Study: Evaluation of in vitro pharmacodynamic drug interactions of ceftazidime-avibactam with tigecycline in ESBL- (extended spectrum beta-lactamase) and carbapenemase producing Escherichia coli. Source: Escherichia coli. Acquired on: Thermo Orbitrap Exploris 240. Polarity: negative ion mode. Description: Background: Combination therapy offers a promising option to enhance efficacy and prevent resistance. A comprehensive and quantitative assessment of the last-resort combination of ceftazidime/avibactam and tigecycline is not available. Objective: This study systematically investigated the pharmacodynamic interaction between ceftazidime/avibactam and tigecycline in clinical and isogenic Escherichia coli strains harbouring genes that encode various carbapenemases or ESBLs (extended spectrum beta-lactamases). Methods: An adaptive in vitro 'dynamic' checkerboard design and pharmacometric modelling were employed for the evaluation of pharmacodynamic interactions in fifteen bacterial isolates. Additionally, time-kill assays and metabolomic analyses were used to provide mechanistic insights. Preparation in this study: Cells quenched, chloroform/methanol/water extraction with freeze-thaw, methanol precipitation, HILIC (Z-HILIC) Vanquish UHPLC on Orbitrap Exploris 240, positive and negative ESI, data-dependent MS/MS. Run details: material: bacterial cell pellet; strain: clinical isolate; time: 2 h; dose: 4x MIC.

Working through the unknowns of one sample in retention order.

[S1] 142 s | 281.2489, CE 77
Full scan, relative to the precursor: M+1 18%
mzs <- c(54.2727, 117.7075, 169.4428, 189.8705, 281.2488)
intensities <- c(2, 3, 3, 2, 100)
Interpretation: Tentative composition C18H33O2-. A better scan would help confirm this.

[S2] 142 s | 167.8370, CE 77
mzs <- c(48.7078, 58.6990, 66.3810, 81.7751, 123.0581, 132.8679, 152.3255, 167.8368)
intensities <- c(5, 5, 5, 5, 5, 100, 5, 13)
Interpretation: Likely inorganic or metal-containing ion. A better scan would help confirm this. Confidence 0.78.

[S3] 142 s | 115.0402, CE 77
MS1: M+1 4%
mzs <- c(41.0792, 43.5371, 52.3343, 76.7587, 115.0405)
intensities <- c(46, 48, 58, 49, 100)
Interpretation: Composition C5H7O3-; not identified further. A better scan would help confirm this.

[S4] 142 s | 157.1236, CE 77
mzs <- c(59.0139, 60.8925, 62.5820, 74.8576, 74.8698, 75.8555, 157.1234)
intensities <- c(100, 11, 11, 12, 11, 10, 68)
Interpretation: Likely formula C9H18O2 ([M-H]-, ion C9H17O2-). A better scan would help confirm this. Confidence 0.80. The spectrum may be mixed.
Candidates for C9H18O2 [M-H]-, with the chance of each: Heptyl acetate, CCCCCCCOC(C)=O 0.31; not listed 0.69

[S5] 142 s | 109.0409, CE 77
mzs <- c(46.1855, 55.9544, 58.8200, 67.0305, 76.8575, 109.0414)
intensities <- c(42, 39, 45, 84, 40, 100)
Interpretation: Mass differences fit C2H2O to 67.0305. Composition C5H5N2O-; not identified further. A better scan would help confirm this.

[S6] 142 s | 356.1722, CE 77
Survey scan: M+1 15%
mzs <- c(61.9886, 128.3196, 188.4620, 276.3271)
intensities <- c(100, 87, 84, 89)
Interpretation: Tentative composition C17H26NO7-. A better scan would help confirm this. Much of the strong signal is not assigned to this ion.

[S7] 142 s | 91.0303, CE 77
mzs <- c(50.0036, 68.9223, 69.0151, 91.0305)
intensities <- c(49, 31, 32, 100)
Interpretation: Likely formula C5H4N2 ([M-H]-, ion C5H3N2-).

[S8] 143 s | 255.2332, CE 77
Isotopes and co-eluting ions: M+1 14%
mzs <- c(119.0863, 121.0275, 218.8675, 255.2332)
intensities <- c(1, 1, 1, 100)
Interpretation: Tentative composition C16H31O2-. Possibly formed in the source.

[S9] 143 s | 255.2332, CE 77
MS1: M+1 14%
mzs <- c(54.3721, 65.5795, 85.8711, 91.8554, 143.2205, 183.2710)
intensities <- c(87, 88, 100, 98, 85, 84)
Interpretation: Composition C16H31O2-; not identified further. A better scan would help confirm this. Much of the strong signal is not assigned to this ion.

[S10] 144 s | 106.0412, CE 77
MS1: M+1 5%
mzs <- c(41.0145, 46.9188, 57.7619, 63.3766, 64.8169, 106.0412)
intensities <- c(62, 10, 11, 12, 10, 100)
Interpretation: Likely formula C5H5N3 ([M-H]-, ion C5H4N3-). A better scan would help confirm this. Confidence 0.92.
Candidates for C5H5N3 [M-H]-, with the chance of each: 5-methyl-1H-pyrazole-3-carbonitrile, Cc1cc(C#N)n[nH]1 0.09; 5-ethynyl-1H-imidazol-2-amine, C#Cc1cnc(N)[nH]1 0.05; 2-(1-aminoethylidene)propanedinitrile, CC(N)=C(C#N)C#N 0.04; 5-methyl-1H-pyrazole-4-carbonitrile, Cc1[nH]ncc1C#N 0.03; 5-methyl-1H-imidazole-4-carbonitrile, Cc1[nH]cnc1C#N 0.03; not listed 0.76

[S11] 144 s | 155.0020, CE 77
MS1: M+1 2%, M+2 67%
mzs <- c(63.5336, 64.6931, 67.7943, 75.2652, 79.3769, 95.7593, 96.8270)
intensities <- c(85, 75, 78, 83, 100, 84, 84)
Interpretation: Tentative composition C3H7O5S-. A better scan would help confirm this. Much of the strong signal is not assigned to this ion.

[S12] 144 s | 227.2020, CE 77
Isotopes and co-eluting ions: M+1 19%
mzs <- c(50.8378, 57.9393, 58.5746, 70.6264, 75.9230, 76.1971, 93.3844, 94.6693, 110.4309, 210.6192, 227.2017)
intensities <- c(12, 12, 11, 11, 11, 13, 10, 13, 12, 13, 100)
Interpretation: Composition C14H27O2-; not identified further. A better scan would help confirm this. Much of the strong signal is not assigned to this ion.

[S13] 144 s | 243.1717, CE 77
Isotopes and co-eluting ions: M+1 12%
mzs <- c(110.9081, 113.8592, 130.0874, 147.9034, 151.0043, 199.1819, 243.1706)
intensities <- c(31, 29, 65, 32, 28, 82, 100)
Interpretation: Mass differences fit CO2 to 199.1819. Likely formula C12H24N2O3 ([M-H]-, ion C12H23N2O3-). Likely class: Carboxylic acids and derivatives. Confidence 0.88.
Candidates for C12H24N2O3 [M-H]-, with the chance of each: H-Leu-Ile-OH, CCC(C)C(NC(=O)C(N)CC(C)C)C(=O)O 0.20; Leucylleucine, CC(C)CC(N)C(=O)NC(CC(C)C)C(=O)O 0.08; CCCNC(C)C(=O)NC(C(=O)O)C(C)CC (in silico) 0.03; not listed 0.69

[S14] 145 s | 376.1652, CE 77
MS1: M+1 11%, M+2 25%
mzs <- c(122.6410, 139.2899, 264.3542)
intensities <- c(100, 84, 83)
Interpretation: Composition C16H27ClN3O5-; not identified further. This ion alone may not settle the call. Much of the strong signal is not assigned to this ion.

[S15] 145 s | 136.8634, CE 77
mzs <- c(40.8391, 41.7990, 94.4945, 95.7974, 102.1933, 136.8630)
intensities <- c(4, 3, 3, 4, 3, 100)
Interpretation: Likely inorganic or metal-containing ion. A better scan would help confirm this. Confidence 0.78.

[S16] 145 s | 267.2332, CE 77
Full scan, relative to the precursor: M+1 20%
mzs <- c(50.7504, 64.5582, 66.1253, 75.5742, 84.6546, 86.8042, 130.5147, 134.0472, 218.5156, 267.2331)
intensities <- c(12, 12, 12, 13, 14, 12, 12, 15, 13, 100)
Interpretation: Composition C17H31O2-; not identified further. A better scan would help confirm this.

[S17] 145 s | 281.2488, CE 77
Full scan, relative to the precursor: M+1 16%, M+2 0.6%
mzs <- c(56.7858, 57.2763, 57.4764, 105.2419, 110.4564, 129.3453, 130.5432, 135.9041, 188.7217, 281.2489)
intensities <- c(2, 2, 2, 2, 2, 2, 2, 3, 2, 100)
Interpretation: Tentative composition C18H33O2-. A better scan would help confirm this.

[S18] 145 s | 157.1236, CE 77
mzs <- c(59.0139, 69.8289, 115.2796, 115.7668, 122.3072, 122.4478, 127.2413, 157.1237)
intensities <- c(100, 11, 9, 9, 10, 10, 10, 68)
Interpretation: Likely formula C9H18O2 ([M-H]-, ion C9H17O2-). A better scan would help confirm this. Confidence 0.73. The spectrum may be mixed.
Candidates for C9H18O2 [M-H]-, with the chance of each: Heptyl acetate, CCCCCCCOC(C)=O 0.26; not listed 0.74

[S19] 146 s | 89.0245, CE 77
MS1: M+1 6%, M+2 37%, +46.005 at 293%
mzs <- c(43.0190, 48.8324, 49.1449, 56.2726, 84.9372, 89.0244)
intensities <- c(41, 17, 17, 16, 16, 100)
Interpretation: Mass differences fit CH2O2 to 43.0190. Composition C3H5O3-; not identified further. A better scan would help confirm this.
